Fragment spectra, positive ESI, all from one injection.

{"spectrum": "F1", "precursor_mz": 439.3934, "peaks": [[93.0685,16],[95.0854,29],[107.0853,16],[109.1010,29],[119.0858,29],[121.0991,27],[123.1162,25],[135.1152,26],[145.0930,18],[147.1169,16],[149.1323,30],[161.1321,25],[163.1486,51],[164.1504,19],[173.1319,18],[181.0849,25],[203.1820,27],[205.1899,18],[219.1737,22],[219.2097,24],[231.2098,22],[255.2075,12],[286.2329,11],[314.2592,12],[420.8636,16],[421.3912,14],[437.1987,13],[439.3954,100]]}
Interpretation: Low-mass fragments fit 173.1319 C13H17+, 161.1321 C12H17+, 149.1323 C11H17+, 147.1169 C11H15+, 123.1162 C9H15+, 119.0858 C9H11+, 109.1010 C8H13+, 107.0853 C8H11+, 95.0854 C7H11+. No confident formula. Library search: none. Retention time: 12.2 min.

{"spectrum": "F2", "precursor_mz": 285.2783, "peaks": [[81.0712,2],[84.0890,2],[85.1002,6,"C6H13+"],[89.0608,3],[97.1004,3],[117.0940,3],[121.0847,2],[148.1137,2],[157.1203,2],[163.1538,2],[175.0788,3],[211.8867,2],[233.8995,2],[237.2187,4],[238.8752,2],[244.8807,3],[257.1523,2],[257.2463,82,"C16H33O2+"],[258.2513,15],[259.2409,2],[261.8984,6],[275.2564,16],[276.2448,3],[277.2597,2],[279.9054,4],[281.8978,5],[282.7307,2],[285.2787,100,"C18H37O2+ (precursor)"]]}
Interpretation: Tentatively ethyl hexadecanoate, CCCCCCCCCCCCCCCC(=O)OCC or a related isomer (C18H36O2, [M+H]+). This scan alone may not settle the call. Estimated probability 0.53. Retention time: 12.2 min.
Structure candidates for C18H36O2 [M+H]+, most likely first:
ethyl hexadecanoate, CCCCCCCCCCCCCCCC(=O)OCC (0.53)
stearic acid, CCCCCCCCCCCCCCCCCC(=O)O (0.13)
none of these (0.34)

{"spectrum": "F3", "precursor_mz": 403.3568, "peaks": [[123.0434,85,"C7H7O2+"],[124.0471,6],[137.0607,4],[207.1402,3],[403.3563,100,"C27H47O2+ (precursor)"]]}
Interpretation: Composition C27H47O2+; not identified further. This scan alone may not settle the call. Estimated probability 0.92. Retention time: 12.2 min.
Structure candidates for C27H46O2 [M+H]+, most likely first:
icosyl benzoate, CCCCCCCCCCCCCCCCCCCCOC(=O)c1ccccc1 (0.12)
2-octyldodecyl benzoate, CCCCCCCCCCC(CCCCCCCC)COC(=O)c1ccccc1 (0.03)
none of these (0.85)

{"spectrum": "F4", "precursor_mz": 285.2783, "peaks": [[85.1007,3],[89.0595,4],[97.0636,3],[111.0763,5],[117.0917,5],[129.0869,2],[141.1287,2],[149.1341,2],[159.1460,4],[163.1473,2],[177.1674,3],[203.1812,2],[204.8128,2],[205.1804,2],[219.2083,3],[230.8829,3],[233.9008,3],[237.8811,2],[257.2473,93,"C16H33O2+"],[257.8925,2],[258.2480,12],[261.8909,5],[263.8895,5],[268.1194,2],[275.2578,25],[276.2557,5],[283.2875,2],[285.2786,100,"C18H37O2+ (precursor)"]]}
Interpretation: Tentatively ethyl hexadecanoate, CCCCCCCCCCCCCCCC(=O)OCC or a related isomer (C18H36O2, [M+H]+). Likely class: Fatty Acyls. This scan alone may not settle the call. Estimated probability 0.54. Retention time: 12.2 min.
Structure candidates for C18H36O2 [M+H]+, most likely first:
ethyl hexadecanoate, CCCCCCCCCCCCCCCC(=O)OCC (0.54)
none of these (0.46)

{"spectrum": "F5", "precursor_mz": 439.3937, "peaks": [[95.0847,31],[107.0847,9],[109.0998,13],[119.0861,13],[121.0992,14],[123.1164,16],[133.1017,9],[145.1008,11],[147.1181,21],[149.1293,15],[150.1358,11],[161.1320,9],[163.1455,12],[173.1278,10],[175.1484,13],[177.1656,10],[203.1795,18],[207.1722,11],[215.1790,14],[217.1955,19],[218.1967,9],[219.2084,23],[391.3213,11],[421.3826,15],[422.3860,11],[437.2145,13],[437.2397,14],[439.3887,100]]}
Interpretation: Losses from the precursor: H2O to 421.3826. Low-mass fragments fit 173.1278 C8H17N2O2+, 161.1320 C12H17+, 145.1008 C11H13+, 123.1164 C9H15+, 107.0847 C8H11+, 95.0847 C7H11+. No confident formula. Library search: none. Retention time: 12.2 min.

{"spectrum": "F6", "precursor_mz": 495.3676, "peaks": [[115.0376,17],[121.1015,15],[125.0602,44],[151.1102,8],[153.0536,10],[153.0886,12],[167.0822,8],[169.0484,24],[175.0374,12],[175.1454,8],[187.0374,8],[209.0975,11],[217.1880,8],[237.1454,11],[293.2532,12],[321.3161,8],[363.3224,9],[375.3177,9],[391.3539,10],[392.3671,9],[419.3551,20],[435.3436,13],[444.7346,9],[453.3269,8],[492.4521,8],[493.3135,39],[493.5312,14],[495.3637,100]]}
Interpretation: Ion formula probably C29H51O6+. Retention time: 12.2 min.

{"spectrum": "F7", "precursor_mz": 407.3519, "peaks": [[99.1151,4],[105.0718,3],[113.0596,4,"C6H9O2+"],[123.0471,5],[139.1480,3,"C10H19+"],[141.0233,3],[141.0536,58,"C7H9O3+"],[142.0573,5],[143.0614,2],[151.1496,3],[160.0947,2],[163.1081,2],[165.0881,6],[177.0866,5],[183.0502,3],[193.1238,2],[195.1014,3,"C11H15O3+"],[205.1117,6],[233.2352,4],[265.1739,4],[347.3362,4],[348.3484,3],[389.3423,14],[390.3424,3],[405.2177,3],[405.2516,3],[405.3483,3],[407.3506,100]]}
Interpretation: Ion formula probably C26H47O3+. Estimated probability 0.79. Retention time: 12.3 min.

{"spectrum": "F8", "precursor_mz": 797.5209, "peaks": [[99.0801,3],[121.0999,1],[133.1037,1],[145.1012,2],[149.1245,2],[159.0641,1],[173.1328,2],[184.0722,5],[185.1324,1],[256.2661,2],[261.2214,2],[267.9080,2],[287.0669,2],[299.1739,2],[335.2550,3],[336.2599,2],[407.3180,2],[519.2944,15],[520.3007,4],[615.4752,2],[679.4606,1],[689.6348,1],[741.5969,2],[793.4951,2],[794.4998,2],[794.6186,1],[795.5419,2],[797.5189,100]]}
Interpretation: Low-mass fragments fit 145.1012 C11H13+, 99.0801 C6H11O+. No confident formula. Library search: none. Retention time: 12.3 min.

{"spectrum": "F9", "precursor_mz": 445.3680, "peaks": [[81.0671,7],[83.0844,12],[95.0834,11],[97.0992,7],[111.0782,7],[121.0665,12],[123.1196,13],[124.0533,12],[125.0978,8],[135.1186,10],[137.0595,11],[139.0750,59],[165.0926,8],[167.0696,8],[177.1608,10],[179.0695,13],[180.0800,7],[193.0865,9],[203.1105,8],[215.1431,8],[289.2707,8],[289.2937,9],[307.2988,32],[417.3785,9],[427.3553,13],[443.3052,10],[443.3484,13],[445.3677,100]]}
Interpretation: Ion formula probably C29H49O3+. Retention time: 12.3 min.

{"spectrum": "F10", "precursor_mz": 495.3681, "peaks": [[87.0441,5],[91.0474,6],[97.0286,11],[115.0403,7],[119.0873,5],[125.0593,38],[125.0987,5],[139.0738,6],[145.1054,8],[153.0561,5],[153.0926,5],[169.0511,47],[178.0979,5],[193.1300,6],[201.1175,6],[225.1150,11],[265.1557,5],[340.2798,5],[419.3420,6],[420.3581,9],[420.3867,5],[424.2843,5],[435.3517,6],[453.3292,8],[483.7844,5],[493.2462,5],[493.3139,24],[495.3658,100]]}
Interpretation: Ion formula probably C29H51O6+. This scan alone may not settle the call. Retention time: 12.3 min.

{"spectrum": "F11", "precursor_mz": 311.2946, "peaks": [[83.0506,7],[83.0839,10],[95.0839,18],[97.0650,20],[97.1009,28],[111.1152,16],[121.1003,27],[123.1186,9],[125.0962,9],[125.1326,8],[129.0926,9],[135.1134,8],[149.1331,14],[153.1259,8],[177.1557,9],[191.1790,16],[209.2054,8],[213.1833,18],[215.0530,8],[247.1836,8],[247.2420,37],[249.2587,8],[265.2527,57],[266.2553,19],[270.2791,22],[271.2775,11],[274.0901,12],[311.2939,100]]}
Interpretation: C20H39O2+; most likely C20H38O2 as [M+H]+. No structure assigned. Retention time: 12.3 min.

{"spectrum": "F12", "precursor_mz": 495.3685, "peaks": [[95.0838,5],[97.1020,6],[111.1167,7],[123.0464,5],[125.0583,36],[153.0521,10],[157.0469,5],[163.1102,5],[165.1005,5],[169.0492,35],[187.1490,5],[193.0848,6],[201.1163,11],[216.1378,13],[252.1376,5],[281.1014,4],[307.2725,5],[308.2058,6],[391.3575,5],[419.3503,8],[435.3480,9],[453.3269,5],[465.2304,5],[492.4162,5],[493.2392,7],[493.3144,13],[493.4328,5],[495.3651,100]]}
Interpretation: Ion formula probably C29H51O6+. This scan alone may not settle the call. Retention time: 12.3 min.

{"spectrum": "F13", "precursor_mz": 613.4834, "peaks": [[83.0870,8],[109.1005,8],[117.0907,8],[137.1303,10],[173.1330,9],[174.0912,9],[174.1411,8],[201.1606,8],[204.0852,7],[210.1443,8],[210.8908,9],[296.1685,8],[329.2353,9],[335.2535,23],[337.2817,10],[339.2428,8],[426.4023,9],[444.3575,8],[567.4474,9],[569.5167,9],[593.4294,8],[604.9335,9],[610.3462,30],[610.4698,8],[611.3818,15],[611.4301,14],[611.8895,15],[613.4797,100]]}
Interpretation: Ion formula probably C39H65O5+. This scan alone may not settle the call. Retention time: 12.3 min.

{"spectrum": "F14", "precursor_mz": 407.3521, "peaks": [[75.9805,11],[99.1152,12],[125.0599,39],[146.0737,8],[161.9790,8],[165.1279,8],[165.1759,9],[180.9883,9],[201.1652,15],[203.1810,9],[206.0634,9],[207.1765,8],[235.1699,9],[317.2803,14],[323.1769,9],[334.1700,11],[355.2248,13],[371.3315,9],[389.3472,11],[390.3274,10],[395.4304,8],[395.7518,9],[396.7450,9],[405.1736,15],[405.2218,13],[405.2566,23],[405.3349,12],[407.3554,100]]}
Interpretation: Losses from the precursor: 2 H2O to 371.3315. Low-mass fragments fit 125.0599 C7H9O2+. No confident formula. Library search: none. Retention time: 12.3 min.

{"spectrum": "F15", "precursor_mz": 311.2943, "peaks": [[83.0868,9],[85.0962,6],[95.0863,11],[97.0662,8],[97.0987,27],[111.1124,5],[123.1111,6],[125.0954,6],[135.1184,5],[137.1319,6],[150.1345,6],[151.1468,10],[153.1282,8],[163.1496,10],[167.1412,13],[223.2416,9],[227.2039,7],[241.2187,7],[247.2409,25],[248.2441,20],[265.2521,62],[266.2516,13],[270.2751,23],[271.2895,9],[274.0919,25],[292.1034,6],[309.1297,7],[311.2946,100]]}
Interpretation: C20H39O2+; most likely C20H38O2 as [M+H]+. No structure assigned. Retention time: 12.3 min.

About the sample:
Organism or sample type: Mus musculus
Mass spectrometer: maXis
Dataset: CalTech murine model autism study
Keywords: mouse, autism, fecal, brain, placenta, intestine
